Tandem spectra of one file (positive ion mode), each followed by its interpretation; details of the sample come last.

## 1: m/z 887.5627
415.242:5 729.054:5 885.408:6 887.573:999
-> Tentative composition C52H80NaO10+. Retention 186 s.

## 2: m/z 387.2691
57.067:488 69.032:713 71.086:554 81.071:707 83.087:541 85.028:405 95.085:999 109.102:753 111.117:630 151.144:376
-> Tentative composition C21H39O6+. This scan alone may not settle the call. Retention 187 s.
Peaks: m/z 111.117 C8H15+ | m/z 109.102 C8H13+ | m/z 95.085 C7H11+ | m/z 85.028 C4H5O2+ | m/z 81.071 C6H9+ | m/z 71.086 C5H11+ | m/z 69.032 C4H5O+

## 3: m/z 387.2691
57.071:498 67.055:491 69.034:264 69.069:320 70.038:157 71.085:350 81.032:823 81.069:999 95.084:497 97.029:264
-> Tentative composition C21H39O6+. This scan alone may not settle the call. Retention 187 s.
Peaks: m/z 97.029 C5H5O2+ | m/z 95.084 C7H11+ | m/z 81.069 C6H9+ | m/z 81.032 C5H5O+ | m/z 71.085 C5H11+ | m/z 69.069 C5H9+ | m/z 69.034 C4H5O+ | m/z 67.055 C5H7+ | m/z 57.071 C4H9+

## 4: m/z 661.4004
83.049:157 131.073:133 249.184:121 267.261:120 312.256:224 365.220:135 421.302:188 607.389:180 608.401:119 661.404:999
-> No confident match or formula. Retention 192 s.

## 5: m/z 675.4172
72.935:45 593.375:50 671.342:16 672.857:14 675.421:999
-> Tentative composition C40H60NaO7+. This scan alone may not settle the call. Retention 196 s.

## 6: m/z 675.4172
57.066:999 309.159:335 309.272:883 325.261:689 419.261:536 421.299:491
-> Tentative composition C40H60NaO7+. This scan alone may not settle the call. Retention 196 s.

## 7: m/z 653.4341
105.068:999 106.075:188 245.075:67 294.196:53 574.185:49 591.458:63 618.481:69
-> Tentative composition C40H61O7+. Another ion of the same compound would help confirm this. Retention 196 s.
Peaks: m/z 105.068 C8H9+

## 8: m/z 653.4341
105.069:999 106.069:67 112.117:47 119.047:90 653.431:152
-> Tentative composition C40H61O7+. Another ion of the same compound would help confirm this. Retention 197 s.
Peaks: m/z 653.431 C40H61O7+ precursor | m/z 119.047 C8H7O+ | m/z 105.069 C8H9+

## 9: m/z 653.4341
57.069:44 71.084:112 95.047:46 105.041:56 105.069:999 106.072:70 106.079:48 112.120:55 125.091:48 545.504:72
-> Tentative composition C40H61O7+. Another ion of the same compound would help confirm this. Retention 197 s.
Peaks: m/z 105.069 C8H9+ | m/z 71.084 C5H11+ | m/z 57.069 C4H9+

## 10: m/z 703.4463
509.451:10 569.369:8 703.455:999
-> Tentative composition C42H64NaO7+. This scan alone may not settle the call. Retention 198 s.

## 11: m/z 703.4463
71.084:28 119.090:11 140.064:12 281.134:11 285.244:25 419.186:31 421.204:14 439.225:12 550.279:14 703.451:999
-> Tentative composition C42H64NaO7+. This scan alone may not settle the call. Retention 199 s.

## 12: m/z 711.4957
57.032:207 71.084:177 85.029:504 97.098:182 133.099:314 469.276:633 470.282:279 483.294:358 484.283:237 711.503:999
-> By mass alone: 85.029 C4H5O2+, 71.084 C5H11+, 57.032 C3H5O+. Retention 200 s.

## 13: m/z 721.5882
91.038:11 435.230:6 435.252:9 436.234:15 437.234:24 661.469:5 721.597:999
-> Tentative composition C51H77O2+. This scan alone may not settle the call. Retention 200 s.

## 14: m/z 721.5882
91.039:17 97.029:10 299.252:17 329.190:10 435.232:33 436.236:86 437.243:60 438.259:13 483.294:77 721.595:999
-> Tentative composition C51H77O2+. This scan alone may not settle the call. Retention 200 s.

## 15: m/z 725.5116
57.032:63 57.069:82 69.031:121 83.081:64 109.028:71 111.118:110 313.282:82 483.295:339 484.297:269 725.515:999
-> By mass alone: 111.118 C8H15+, 57.069 C4H9+, 57.032 C3H5O+. Retention 203 s.

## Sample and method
Sample origin: Antarctic bacteria
Acquired on: Agilent QTOF
Preparation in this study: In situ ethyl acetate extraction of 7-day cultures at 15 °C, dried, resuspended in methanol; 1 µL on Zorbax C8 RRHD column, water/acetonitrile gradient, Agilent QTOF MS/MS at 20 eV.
Sample: treatment: sodium nitroprusside (SNP)
Data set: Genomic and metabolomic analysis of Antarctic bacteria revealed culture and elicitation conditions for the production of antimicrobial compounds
